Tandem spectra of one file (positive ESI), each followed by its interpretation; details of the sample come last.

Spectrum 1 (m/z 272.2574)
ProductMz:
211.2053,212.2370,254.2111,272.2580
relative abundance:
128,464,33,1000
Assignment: Unknown. RT 4.3 min.

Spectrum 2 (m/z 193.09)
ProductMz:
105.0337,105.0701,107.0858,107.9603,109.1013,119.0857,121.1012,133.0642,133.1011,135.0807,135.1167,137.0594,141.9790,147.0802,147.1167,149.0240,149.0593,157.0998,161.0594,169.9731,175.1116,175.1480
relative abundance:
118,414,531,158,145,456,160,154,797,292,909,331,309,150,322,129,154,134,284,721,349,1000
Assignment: Fragments with one fitting formula: 147.1167 C11H15+, 133.1011 C10H13+, 121.1012 C9H13+. RT 4.3 min.

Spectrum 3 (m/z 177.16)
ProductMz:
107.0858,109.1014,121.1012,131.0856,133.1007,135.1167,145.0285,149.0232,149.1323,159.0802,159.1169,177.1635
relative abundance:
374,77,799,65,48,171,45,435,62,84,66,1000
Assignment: Unassigned. RT 4.3 min.

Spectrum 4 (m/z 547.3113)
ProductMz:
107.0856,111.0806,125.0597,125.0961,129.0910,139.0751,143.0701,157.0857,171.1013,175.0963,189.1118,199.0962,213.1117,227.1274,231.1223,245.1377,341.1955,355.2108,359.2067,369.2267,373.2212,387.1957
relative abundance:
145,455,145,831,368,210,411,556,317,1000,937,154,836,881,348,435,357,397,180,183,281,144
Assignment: Fragments with one fitting formula: 171.1013 C9H15O3+, 157.0857 C8H13O3+, 143.0701 C7H11O3+, 129.0910 C7H13O2+, 125.0961 C8H13O+, 125.0597 C7H9O2+, 111.0806 C7H11O+, 107.0856 C8H11+. RT 4.4 min.

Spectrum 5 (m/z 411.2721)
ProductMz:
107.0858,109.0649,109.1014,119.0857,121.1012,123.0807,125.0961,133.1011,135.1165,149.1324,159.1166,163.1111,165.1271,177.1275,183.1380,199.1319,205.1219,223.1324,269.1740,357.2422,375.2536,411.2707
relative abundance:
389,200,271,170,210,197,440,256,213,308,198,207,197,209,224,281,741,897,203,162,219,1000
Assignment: Fragments with one fitting formula: 165.1271 C11H17O+, 159.1166 C12H15+, 149.1324 C11H17+, 135.1165 C10H15+, 133.1011 C10H13+, 125.0961 C8H13O+, 123.0807 C8H11O+, 121.1012 C9H13+, 119.0857 C9H11+, 109.1014 C8H13+, 109.0649 C7H9O+, 107.0858 C8H11+. RT 4.4 min.

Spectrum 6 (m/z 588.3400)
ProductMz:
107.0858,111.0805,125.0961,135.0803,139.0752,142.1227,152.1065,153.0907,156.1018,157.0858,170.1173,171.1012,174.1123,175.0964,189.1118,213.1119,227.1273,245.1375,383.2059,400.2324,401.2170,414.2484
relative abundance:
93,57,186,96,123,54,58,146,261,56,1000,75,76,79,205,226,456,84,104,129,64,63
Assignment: Fragments with one fitting formula: 174.1123 C8H16NO3+, 170.1173 C9H16NO2+, 157.0858 C8H13O3+, 156.1018 C8H14NO2+, 142.1227 C8H16NO+, 135.0803 C9H11O+, 125.0961 C8H13O+, 111.0805 C7H11O+, 107.0858 C8H11+. RT 4.4 min.

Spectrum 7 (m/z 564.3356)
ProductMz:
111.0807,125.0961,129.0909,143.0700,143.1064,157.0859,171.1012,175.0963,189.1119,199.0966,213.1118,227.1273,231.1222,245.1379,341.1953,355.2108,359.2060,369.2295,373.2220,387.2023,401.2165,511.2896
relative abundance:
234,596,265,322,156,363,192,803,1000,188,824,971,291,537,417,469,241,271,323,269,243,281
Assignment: Fragments with one fitting formula: 157.0859 C8H13O3+, 143.1064 C8H15O2+, 143.0700 C7H11O3+, 129.0909 C7H13O2+, 125.0961 C8H13O+, 111.0807 C7H11O+. RT 4.4 min.

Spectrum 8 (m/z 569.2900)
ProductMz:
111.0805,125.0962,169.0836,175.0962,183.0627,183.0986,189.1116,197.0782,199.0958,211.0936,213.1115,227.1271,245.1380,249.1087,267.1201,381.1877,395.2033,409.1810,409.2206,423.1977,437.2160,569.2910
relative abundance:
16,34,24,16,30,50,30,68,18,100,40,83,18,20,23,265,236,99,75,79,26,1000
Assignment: Fragments with one fitting formula: 125.0962 C8H13O+, 111.0805 C7H11O+. RT 4.4 min.

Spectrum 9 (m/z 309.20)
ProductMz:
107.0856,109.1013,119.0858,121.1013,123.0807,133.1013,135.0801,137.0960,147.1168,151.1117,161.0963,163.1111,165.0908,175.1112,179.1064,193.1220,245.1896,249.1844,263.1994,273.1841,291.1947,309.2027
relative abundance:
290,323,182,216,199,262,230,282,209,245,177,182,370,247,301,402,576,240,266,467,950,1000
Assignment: Fragments with one fitting formula: 151.1117 C10H15O+, 147.1168 C11H15+, 137.0960 C9H13O+, 135.0801 C9H11O+, 133.1013 C10H13+, 123.0807 C8H11O+, 121.1013 C9H13+, 119.0858 C9H11+, 109.1013 C8H13+, 107.0856 C8H11+. RT 4.4 min.

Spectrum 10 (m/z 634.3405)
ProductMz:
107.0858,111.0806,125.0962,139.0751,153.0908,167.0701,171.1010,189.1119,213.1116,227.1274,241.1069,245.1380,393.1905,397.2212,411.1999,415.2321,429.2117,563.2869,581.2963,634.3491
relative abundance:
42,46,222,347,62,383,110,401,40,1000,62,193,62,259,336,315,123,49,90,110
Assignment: Fragments with one fitting formula: 125.0962 C8H13O+. RT 4.4 min.

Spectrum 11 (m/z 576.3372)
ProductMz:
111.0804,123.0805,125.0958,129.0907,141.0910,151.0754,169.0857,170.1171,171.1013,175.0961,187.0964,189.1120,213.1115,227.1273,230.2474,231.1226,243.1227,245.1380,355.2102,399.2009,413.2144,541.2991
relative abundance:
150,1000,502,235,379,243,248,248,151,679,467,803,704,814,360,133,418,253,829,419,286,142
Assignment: Fragments with one fitting formula: 171.1013 C9H15O3+, 141.0910 C8H13O2+, 129.0907 C7H13O2+, 125.0958 C8H13O+, 123.0805 C8H11O+, 111.0804 C7H11O+. RT 4.4 min.

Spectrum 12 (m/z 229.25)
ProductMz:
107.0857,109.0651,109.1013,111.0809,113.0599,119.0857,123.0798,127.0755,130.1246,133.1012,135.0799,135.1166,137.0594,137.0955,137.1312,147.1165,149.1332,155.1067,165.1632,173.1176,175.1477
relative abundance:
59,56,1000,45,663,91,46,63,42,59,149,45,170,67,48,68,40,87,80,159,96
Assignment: No confident match or formula. RT 4.4 min.

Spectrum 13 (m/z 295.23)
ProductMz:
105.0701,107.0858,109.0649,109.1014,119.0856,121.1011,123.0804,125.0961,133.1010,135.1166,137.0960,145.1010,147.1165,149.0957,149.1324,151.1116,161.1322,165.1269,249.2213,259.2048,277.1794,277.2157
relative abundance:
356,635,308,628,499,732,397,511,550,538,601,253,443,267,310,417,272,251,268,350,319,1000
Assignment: No confident match or formula. RT 4.4 min.

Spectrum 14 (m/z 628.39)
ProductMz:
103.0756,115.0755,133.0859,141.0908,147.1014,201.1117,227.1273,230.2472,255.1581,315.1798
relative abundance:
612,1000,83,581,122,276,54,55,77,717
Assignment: Fragments with one fitting formula: 147.1014 C7H15O3+, 141.0908 C8H13O2+, 133.0859 C6H13O3+, 115.0755 C6H11O2+, 103.0756 C5H11O2+. RT 4.4 min.

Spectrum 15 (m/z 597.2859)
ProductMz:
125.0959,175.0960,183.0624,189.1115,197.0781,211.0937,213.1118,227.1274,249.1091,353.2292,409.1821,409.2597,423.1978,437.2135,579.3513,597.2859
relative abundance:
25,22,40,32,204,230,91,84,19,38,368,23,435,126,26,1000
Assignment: Fragments with one fitting formula: 125.0959 C8H13O+. RT 4.5 min.

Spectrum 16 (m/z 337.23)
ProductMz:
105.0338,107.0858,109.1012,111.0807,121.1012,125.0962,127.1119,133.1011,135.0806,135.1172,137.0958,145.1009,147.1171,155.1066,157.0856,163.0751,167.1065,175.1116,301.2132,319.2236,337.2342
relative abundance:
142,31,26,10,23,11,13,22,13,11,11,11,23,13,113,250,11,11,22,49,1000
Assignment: Fragments with one fitting formula: 147.1171 C11H15+, 135.0806 C9H11O+, 133.1011 C10H13+, 127.1119 C8H15O+, 121.1012 C9H13+, 109.1012 C8H13+, 107.0858 C8H11+. RT 4.5 min.

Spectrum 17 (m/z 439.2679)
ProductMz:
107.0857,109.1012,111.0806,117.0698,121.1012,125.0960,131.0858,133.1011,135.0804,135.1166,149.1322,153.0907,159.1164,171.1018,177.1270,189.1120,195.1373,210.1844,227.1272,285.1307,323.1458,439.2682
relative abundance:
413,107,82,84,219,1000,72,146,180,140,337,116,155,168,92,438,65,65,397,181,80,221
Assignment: Fragments with one fitting formula: 171.1018 C9H15O3+, 159.1164 C12H15+, 149.1322 C11H17+, 135.1166 C10H15+, 135.0804 C9H11O+, 133.1011 C10H13+, 131.0858 C10H11+, 125.0960 C8H13O+, 121.1012 C9H13+, 117.0698 C9H9+, 111.0806 C7H11O+, 109.1012 C8H13+, 107.0857 C8H11+. RT 4.5 min.

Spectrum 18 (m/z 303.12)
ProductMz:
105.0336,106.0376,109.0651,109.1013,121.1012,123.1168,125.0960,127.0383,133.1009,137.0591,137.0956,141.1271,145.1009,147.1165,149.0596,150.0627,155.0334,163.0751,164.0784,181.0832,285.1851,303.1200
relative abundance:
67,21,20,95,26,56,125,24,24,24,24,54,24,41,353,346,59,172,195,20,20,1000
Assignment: Fragments with one fitting formula: 147.1165 C11H15+, 145.1009 C11H13+, 141.1271 C9H17O+, 133.1009 C10H13+, 125.0960 C8H13O+, 123.1168 C9H15+, 121.1012 C9H13+, 109.1013 C8H13+, 109.0651 C7H9O+. RT 4.5 min.

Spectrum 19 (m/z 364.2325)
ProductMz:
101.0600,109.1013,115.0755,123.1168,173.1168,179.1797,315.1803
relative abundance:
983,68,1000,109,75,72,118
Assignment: Fragments with one fitting formula: 123.1168 C9H15+, 115.0755 C6H11O2+, 109.1013 C8H13+, 101.0600 C5H9O2+. RT 4.5 min.

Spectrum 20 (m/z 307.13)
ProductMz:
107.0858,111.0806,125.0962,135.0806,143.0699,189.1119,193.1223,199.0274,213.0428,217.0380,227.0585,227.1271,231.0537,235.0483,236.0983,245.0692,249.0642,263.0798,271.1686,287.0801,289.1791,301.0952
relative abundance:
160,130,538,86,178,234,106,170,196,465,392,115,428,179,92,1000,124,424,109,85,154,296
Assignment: Fragments with one fitting formula: 143.0699 C7H11O3+, 135.0806 C9H11O+, 125.0962 C8H13O+, 111.0806 C7H11O+, 107.0858 C8H11+. RT 4.5 min.

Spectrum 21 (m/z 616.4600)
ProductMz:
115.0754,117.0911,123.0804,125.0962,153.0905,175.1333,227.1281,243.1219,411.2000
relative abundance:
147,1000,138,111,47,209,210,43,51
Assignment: Fragments with one fitting formula: 125.0962 C8H13O+, 123.0804 C8H11O+, 117.0911 C6H13O2+, 115.0754 C6H11O2+. RT 4.5 min.

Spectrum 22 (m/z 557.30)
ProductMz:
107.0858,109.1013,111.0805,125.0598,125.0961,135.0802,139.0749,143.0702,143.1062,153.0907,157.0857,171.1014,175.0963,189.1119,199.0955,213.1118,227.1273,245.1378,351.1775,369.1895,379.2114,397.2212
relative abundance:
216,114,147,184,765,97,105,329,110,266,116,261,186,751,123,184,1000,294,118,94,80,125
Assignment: Fragments with one fitting formula: 171.1014 C9H15O3+, 157.0857 C8H13O3+, 143.0702 C7H11O3+, 135.0802 C9H11O+, 125.0961 C8H13O+, 125.0598 C7H9O2+, 111.0805 C7H11O+, 109.1013 C8H13+, 107.0858 C8H11+. RT 4.5 min.

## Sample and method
Listed for the study as a whole: Homo sapiens, Felis catus
Instrument: qExactive
Extract: 70% methanol swab extract
Method: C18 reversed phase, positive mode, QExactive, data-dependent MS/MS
Data set: Fermentation Festival Samples GNPS
Repository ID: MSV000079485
